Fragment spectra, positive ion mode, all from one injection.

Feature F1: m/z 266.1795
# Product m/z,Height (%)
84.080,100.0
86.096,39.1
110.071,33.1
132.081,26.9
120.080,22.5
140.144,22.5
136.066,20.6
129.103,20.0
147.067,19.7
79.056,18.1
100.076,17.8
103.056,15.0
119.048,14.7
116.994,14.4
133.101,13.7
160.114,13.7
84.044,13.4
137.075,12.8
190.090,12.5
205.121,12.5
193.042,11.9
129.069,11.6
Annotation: Fragments with one fitting formula: 86.096 C5H12N+, 79.056 C6H7+. Eluted at 2.3 min.

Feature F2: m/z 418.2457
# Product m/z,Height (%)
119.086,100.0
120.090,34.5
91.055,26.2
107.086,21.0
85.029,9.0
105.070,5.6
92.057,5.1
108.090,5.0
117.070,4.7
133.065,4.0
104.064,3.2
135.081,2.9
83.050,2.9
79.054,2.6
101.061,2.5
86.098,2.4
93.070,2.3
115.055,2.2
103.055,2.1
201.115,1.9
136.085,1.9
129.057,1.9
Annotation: Best ion formula, uncertain: C20H36NO8+. Another ion of the same compound would help confirm this. Eluted at 2.8 min.
Peaks:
  119.086 C9H11+
  117.070 C9H9+
  107.086 C8H11+
  105.070 C8H9+
  91.055 C7H7+
  85.029 C4H5O2+

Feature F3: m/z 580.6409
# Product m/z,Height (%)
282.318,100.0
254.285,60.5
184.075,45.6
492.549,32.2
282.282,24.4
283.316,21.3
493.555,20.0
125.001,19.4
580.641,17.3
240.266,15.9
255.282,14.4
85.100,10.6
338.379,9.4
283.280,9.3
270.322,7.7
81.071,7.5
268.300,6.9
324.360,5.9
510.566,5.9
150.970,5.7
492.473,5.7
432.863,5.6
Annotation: Tentative formulas, best first: C39H82NO+ 0.54. Top candidate: [M+H]+ of C39H81NO. If C39H82NO+: fragments: 510.566 C34H72NO+, 492.549 C34H70N+, 338.379 C23H48N+, 324.360 C22H46N+, 282.318 C19H40N+, 268.300 C18H38N+, 254.285 C17H36N+, 85.100 C6H13+, 81.071 C6H9+. Eluted at 6.4 min.

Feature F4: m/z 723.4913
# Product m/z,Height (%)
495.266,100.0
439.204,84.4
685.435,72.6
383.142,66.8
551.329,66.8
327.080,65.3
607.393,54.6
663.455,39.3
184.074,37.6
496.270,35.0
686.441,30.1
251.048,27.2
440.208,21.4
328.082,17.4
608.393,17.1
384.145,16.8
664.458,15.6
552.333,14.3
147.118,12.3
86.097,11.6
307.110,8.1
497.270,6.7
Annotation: Best ion formula, uncertain: C37H73NO10P+. What was isolated is the M+1 isotope of that ion. Eluted at 7.0 min.

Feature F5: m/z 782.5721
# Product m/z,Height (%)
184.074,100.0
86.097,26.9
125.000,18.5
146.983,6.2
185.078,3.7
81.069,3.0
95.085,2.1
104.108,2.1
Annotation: Best ion formula, uncertain: C42H82NNaO8P+. Another ion of the same compound would help confirm this. Eluted at 8.7 min.
Peaks:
  86.097 C5H12N+

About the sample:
Organism or sample type: Mus musculus
Instrument: maXis
Health: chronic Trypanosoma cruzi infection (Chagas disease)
Material: heart tissue
Study: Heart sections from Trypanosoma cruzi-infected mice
